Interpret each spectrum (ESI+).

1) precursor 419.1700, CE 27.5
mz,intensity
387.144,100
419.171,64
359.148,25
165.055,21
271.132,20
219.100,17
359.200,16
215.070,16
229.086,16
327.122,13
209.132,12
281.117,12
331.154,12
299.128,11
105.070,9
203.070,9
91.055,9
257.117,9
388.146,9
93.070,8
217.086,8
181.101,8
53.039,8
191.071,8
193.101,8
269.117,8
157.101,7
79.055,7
Likely formula C22H26O8 ([M+H]+, ion C22H27O8+).
Annotated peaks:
- 419.171 = precursor
- 387.144 = C21H23O7+ (loss of CH4O)
- 359.148 = C20H23O6+ (loss of C2H4O2)
- 331.154 = C19H23O5+ (loss of C3H4O3)
- 299.128 = C18H19O4+
- 281.117 = C18H17O3+
- 269.117 = C17H17O3+
- 257.117 = C16H17O3+
- 229.086 = C14H13O3+
- 217.086 = C13H13O3+
- 215.070 = C13H11O3+
- 209.132 = C16H17+
- 203.070 = C12H11O3+
- 193.101 = C15H13+
- 191.071 = C11H11O3+
- 181.101 = C14H13+
- 165.055 = C9H9O3+
- 157.101 = C12H13+
- 105.070 = C8H9+
- 93.070 = C7H9+
- 91.055 = C7H7+
- 79.055 = C6H7+
- 53.039 = C4H5+

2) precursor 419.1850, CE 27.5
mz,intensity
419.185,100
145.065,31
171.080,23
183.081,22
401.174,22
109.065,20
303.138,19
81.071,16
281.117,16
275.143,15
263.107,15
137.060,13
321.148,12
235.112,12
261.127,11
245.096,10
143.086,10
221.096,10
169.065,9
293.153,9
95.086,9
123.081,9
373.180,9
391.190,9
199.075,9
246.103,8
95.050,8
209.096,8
Ion formula probably C26H27O5+.
Annotated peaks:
- 419.185 = precursor
- 401.174 = C26H25O4+ (loss of H2O)
- 391.190 = C25H27O4+ (loss of CO)
- 373.180 = C25H25O3+ (loss of CH2O2)
- 321.148 = C21H21O3+ (loss of C5H6O2)
- 303.138 = C21H19O2+
- 293.153 = C20H21O2+
- 281.117 = C18H17O3+
- 275.143 = C20H19O+
- 263.107 = C18H15O2+
- 261.127 = C19H17O+
- 246.103 = C18H14O+•
- 245.096 = C18H13O+
- 235.112 = C17H15O+
- 221.096 = C16H13O+
- 209.096 = C15H13O+
- 199.075 = C13H11O2+
- 183.081 = C13H11O+
- 171.080 = C12H11O+
- 169.065 = C12H9O+
- 145.065 = C10H9O+
- 143.086 = C11H11+
- 137.060 = C8H9O2+
- 123.081 = C8H11O+
- 109.065 = C7H9O+
- 95.086 = C7H11+
- 95.050 = C6H7O+
- 81.071 = C6H9+

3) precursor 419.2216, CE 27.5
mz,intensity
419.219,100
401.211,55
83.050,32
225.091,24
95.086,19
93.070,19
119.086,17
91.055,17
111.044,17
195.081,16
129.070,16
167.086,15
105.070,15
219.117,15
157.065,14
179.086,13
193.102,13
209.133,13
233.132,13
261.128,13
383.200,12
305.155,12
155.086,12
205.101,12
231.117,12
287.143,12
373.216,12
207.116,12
Mass differences fit H2O to 401.211, 2 H2O to 383.200, CH2O2 to 373.216. By mass alone: 155.086 C12H11+, 129.070 C10H9+, 119.086 C9H11+, 111.044 C6H7O2+, 105.070 C8H9+, 95.086 C7H11+, 93.070 C7H9+, 91.055 C7H7+. No confident formula. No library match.

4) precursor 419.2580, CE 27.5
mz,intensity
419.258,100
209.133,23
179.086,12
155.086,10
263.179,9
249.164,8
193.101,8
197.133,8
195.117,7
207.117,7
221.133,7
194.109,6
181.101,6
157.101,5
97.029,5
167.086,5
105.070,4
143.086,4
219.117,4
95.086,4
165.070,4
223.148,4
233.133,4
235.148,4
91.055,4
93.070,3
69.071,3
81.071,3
Ion formula probably C28H35O3+.
Annotated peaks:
- 419.258 = precursor
- 263.179 = C20H23+
- 249.164 = C19H21+
- 235.148 = C18H19+
- 233.133 = C18H17+
- 223.148 = C17H19+
- 221.133 = C17H17+
- 219.117 = C17H15+
- 209.133 = C16H17+
- 207.117 = C16H15+
- 197.133 = C15H17+
- 195.117 = C15H15+
- 194.109 = C15H14+•
- 193.101 = C15H13+
- 181.101 = C14H13+
- 179.086 = C14H11+
- 167.086 = C13H11+
- 165.070 = C13H9+
- 157.101 = C12H13+
- 155.086 = C12H11+
- 143.086 = C11H11+
- 105.070 = C8H9+
- 97.029 = C5H5O2+
- 95.086 = C7H11+
- 93.070 = C7H9+
- 91.055 = C7H7+
- 81.071 = C6H9+
- 69.071 = C5H9+

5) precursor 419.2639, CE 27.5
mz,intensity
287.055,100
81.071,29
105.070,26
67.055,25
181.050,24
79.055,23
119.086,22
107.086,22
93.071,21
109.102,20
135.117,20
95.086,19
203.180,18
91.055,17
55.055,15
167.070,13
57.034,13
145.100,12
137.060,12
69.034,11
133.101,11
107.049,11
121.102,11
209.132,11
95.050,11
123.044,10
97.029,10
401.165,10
By mass alone: 135.117 C10H15+, 133.101 C10H13+, 123.044 C7H7O2+, 121.102 C9H13+, 119.086 C9H11+, 109.102 C8H13+, 107.086 C8H11+, 107.049 C7H7O+, 105.070 C8H9+, 95.086 C7H11+, 95.050 C6H7O+, 93.071 C7H9+, 91.055 C7H7+. No confident formula. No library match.

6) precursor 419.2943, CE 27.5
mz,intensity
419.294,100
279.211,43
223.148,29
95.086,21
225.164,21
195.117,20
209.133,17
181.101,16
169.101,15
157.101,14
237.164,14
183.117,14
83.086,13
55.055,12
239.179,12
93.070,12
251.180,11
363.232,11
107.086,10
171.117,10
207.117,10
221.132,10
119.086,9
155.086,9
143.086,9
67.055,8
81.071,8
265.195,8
Ion formula probably C29H39O2+.
Annotated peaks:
- 419.294 = precursor
- 363.232 = C25H31O2+ (loss of C4H8)
- 279.211 = C21H27+
- 265.195 = C20H25+
- 251.180 = C19H23+
- 239.179 = C18H23+
- 237.164 = C18H21+
- 225.164 = C17H21+
- 223.148 = C17H19+
- 221.132 = C17H17+
- 209.133 = C16H17+
- 207.117 = C16H15+
- 195.117 = C15H15+
- 183.117 = C14H15+
- 181.101 = C14H13+
- 171.117 = C13H15+
- 169.101 = C13H13+
- 157.101 = C12H13+
- 155.086 = C12H11+
- 143.086 = C11H11+
- 119.086 = C9H11+
- 107.086 = C8H11+
- 95.086 = C7H11+
- 93.070 = C7H9+
- 83.086 = C6H11+
- 81.071 = C6H9+
- 67.055 = C5H7+
- 55.055 = C4H7+

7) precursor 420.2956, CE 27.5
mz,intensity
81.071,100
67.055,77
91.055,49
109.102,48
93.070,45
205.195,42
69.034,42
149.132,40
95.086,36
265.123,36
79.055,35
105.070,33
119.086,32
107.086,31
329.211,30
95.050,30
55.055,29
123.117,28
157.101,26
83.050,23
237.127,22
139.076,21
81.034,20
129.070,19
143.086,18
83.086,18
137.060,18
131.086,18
By mass alone: 157.101 C12H13+, 149.132 C11H17+, 143.086 C11H11+, 139.076 C8H11O2+, 131.086 C10H11+, 129.070 C10H9+, 123.117 C9H15+, 119.086 C9H11+, 109.102 C8H13+, 107.086 C8H11+, 105.070 C8H9+, 95.086 C7H11+, 95.050 C6H7O+, 93.070 C7H9+, 91.055 C7H7+, 83.086 C6H11+, 81.034 C5H5O+, 79.055 C6H7+. No confident formula. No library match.

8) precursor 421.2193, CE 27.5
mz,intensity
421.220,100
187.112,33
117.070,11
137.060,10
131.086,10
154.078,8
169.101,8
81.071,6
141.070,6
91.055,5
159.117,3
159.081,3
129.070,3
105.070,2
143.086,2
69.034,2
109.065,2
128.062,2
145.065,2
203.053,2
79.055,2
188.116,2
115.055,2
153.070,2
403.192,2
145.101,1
By mass alone: 169.101 C13H13+, 159.117 C12H15+, 143.086 C11H11+, 141.070 C11H9+, 131.086 C10H11+, 129.070 C10H9+, 117.070 C9H9+, 109.065 C7H9O+, 105.070 C8H9+, 91.055 C7H7+. Formula candidates: C27H33O2S+ (88% of fragment height); C21H34NaO7+ (88% of fragment height). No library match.

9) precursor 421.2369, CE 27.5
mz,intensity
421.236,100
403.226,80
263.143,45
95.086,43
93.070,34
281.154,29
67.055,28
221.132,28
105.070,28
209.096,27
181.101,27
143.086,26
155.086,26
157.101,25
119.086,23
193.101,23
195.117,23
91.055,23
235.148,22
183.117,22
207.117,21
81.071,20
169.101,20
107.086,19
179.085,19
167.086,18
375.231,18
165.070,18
The ion is C27H33O4+.
Annotated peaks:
- 421.236 = precursor
- 281.154 = C19H21O2+
- 263.143 = C19H19O+
- 235.148 = C18H19+
- 221.132 = C17H17+
- 209.096 = C15H13O+
- 207.117 = C16H15+
- 195.117 = C15H15+
- 193.101 = C15H13+
- 183.117 = C14H15+
- 181.101 = C14H13+
- 179.085 = C14H11+
- 169.101 = C13H13+
- 167.086 = C13H11+
- 165.070 = C13H9+
- 157.101 = C12H13+
- 155.086 = C12H11+
- 143.086 = C11H11+
- 119.086 = C9H11+
- 107.086 = C8H11+
- 105.070 = C8H9+
- 95.086 = C7H11+
- 93.070 = C7H9+
- 91.055 = C7H7+
- 81.071 = C6H9+
- 67.055 = C5H7+

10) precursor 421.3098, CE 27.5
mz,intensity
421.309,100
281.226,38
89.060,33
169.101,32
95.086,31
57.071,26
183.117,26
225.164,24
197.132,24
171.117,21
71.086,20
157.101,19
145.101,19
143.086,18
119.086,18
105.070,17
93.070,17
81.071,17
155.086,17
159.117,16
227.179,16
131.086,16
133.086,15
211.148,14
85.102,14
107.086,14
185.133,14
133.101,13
Ion formula probably C29H41O2+.
Annotated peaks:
- 421.309 = precursor
- 281.226 = C21H29+
- 227.179 = C17H23+
- 225.164 = C17H21+
- 211.148 = C16H19+
- 197.132 = C15H17+
- 185.133 = C14H17+
- 183.117 = C14H15+
- 171.117 = C13H15+
- 169.101 = C13H13+
- 159.117 = C12H15+
- 157.101 = C12H13+
- 155.086 = C12H11+
- 145.101 = C11H13+
- 143.086 = C11H11+
- 133.101 = C10H13+
- 131.086 = C10H11+
- 119.086 = C9H11+
- 107.086 = C8H11+
- 105.070 = C8H9+
- 95.086 = C7H11+
- 93.070 = C7H9+
- 85.102 = C6H13+
- 81.071 = C6H9+
- 71.086 = C5H11+
- 57.071 = C4H9+

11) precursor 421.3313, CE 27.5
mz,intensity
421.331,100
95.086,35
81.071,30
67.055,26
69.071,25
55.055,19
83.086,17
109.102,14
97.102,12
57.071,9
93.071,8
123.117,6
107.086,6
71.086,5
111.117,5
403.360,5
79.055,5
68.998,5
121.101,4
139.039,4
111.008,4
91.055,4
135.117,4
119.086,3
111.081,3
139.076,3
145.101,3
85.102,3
Likely formula C26H44O4 ([M+H]+, ion C26H45O4+).
Annotated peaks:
- 421.331 = precursor
- 145.101 = C11H13+
- 139.076 = C8H11O2+
- 139.039 = C7H7O3+
- 135.117 = C10H15+
- 123.117 = C9H15+
- 121.101 = C9H13+
- 119.086 = C9H11+
- 111.117 = C8H15+
- 111.081 = C7H11O+
- 111.008 = C5H3O3+
- 109.102 = C8H13+
- 107.086 = C8H11+
- 97.102 = C7H13+
- 95.086 = C7H11+
- 93.071 = C7H9+
- 91.055 = C7H7+
- 85.102 = C6H13+
- 83.086 = C6H11+
- 81.071 = C6H9+
- 79.055 = C6H7+
- 71.086 = C5H11+
- 69.071 = C5H9+
- 68.998 = C3HO2+
- 67.055 = C5H7+
- 57.071 = C4H9+
- 55.055 = C4H7+

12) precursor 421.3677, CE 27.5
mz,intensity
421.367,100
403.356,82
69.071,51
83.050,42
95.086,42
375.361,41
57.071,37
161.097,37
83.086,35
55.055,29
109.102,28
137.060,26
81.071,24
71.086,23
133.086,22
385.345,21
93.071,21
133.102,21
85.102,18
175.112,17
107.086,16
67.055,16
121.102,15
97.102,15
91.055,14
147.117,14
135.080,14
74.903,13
The ion is C27H49O3+.
Annotated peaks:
- 421.367 = precursor
- 175.112 = C12H15O+
- 161.097 = C11H13O+
- 147.117 = C11H15+
- 137.060 = C8H9O2+
- 135.080 = C9H11O+
- 133.102 = C10H13+
- 121.102 = C9H13+
- 109.102 = C8H13+
- 107.086 = C8H11+
- 97.102 = C7H13+
- 95.086 = C7H11+
- 93.071 = C7H9+
- 91.055 = C7H7+
- 85.102 = C6H13+
- 83.086 = C6H11+
- 83.050 = C5H7O+
- 81.071 = C6H9+
- 71.086 = C5H11+
- 69.071 = C5H9+
- 67.055 = C5H7+
- 57.071 = C4H9+
- 55.055 = C4H7+

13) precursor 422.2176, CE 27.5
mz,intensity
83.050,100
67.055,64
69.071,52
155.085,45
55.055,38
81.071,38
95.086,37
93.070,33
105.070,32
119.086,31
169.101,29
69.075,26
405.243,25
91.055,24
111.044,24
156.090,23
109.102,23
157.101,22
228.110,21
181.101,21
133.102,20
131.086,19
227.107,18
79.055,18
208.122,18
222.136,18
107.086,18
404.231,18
Ion formula probably C22H32NO7+.
Annotated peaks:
- 227.107 = C15H15O2+
- 181.101 = C14H13+
- 169.101 = C13H13+
- 157.101 = C12H13+
- 155.085 = C12H11+
- 133.102 = C10H13+
- 131.086 = C10H11+
- 119.086 = C9H11+
- 111.044 = C6H7O2+
- 109.102 = C8H13+
- 107.086 = C8H11+
- 105.070 = C8H9+
- 95.086 = C7H11+
- 93.070 = C7H9+
- 91.055 = C7H7+
- 83.050 = C5H7O+
- 81.071 = C6H9+
- 79.055 = C6H7+
- 69.071 = C5H9+
- 67.055 = C5H7+
- 55.055 = C4H7+

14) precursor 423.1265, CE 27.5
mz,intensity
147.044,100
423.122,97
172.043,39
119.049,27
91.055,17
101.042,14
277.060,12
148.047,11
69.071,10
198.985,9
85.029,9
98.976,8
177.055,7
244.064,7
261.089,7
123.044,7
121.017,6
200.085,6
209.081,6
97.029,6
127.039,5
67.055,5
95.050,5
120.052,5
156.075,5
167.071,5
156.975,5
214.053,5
By mass alone: 123.044 C7H7O2+, 97.029 C5H5O2+, 91.055 C7H7+, 85.029 C4H5O2+. No confident formula. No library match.

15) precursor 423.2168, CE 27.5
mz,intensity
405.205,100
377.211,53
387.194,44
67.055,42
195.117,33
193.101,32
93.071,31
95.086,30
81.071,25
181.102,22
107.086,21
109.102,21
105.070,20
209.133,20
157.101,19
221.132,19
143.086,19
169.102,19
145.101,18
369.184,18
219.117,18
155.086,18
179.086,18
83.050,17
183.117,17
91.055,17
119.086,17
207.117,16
Ion formula probably C26H31O5+.
Annotated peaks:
- 377.211 = C25H29O3+ (loss of CH2O2)
- 221.132 = C17H17+
- 219.117 = C17H15+
- 209.133 = C16H17+
- 207.117 = C16H15+
- 195.117 = C15H15+
- 193.101 = C15H13+
- 183.117 = C14H15+
- 181.102 = C14H13+
- 179.086 = C14H11+
- 169.102 = C13H13+
- 157.101 = C12H13+
- 155.086 = C12H11+
- 145.101 = C11H13+
- 143.086 = C11H11+
- 119.086 = C9H11+
- 109.102 = C8H13+
- 107.086 = C8H11+
- 105.070 = C8H9+
- 95.086 = C7H11+
- 93.071 = C7H9+
- 91.055 = C7H7+
- 83.050 = C5H7O+
- 81.071 = C6H9+
- 67.055 = C5H7+

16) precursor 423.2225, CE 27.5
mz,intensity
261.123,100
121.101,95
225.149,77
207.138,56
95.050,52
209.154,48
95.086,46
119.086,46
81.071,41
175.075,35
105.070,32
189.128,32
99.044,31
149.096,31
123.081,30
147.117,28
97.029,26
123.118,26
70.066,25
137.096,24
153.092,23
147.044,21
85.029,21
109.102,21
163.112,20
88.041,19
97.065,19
By mass alone: 163.112 C11H15O+, 149.096 C10H13O+, 147.117 C11H15+, 137.096 C9H13O+, 123.118 C9H15+, 123.081 C8H11O+, 121.101 C9H13+, 119.086 C9H11+, 109.102 C8H13+, 105.070 C8H9+, 99.044 C5H7O2+, 97.065 C6H9O+, 97.029 C5H5O2+, 95.086 C7H11+, 95.050 C6H7O+. No confident formula. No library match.

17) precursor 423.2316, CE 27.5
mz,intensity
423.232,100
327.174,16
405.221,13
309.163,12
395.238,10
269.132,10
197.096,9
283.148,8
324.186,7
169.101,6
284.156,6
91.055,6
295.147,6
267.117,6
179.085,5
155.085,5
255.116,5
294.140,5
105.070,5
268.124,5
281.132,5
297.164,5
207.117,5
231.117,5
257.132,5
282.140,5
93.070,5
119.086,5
Mass differences fit H2O to 405.221, CO to 395.238. By mass alone: 169.101 C13H13+, 155.085 C12H11+, 119.086 C9H11+, 105.070 C8H9+, 93.070 C7H9+, 91.055 C7H7+. Formula candidates: C22H35N2O4S+ (91% of fragment height). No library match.

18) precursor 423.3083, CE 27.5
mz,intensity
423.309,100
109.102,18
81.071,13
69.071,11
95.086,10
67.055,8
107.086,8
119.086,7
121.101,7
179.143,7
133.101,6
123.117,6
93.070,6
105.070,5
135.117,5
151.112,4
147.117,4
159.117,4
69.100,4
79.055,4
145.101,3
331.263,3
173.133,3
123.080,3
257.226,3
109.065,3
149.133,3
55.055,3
By mass alone: 173.133 C13H17+, 159.117 C12H15+, 151.112 C10H15O+, 149.133 C11H17+, 147.117 C11H15+, 145.101 C11H13+, 135.117 C10H15+, 133.101 C10H13+, 123.117 C9H15+, 123.080 C8H11O+, 121.101 C9H13+, 119.086 C9H11+, 109.102 C8H13+, 109.065 C7H9O+, 107.086 C8H11+, 105.070 C8H9+, 95.086 C7H11+, 93.070 C7H9+. No confident formula. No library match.

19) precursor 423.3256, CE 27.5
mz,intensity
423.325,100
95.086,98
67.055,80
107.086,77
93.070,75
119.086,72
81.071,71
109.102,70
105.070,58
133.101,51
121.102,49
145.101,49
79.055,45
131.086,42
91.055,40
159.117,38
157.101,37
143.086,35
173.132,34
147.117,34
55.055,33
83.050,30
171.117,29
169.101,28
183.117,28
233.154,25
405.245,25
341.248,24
By mass alone: 173.132 C13H17+, 171.117 C13H15+, 169.101 C13H13+, 159.117 C12H15+, 157.101 C12H13+, 147.117 C11H15+, 145.101 C11H13+, 143.086 C11H11+, 133.101 C10H13+, 131.086 C10H11+, 121.102 C9H13+, 119.086 C9H11+, 109.102 C8H13+, 107.086 C8H11+, 105.070 C8H9+, 95.086 C7H11+, 93.070 C7H9+, 91.055 C7H7+. No confident formula. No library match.

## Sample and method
Study organism: Schisandra chinensis
Acquired on: Q Exactive
Title: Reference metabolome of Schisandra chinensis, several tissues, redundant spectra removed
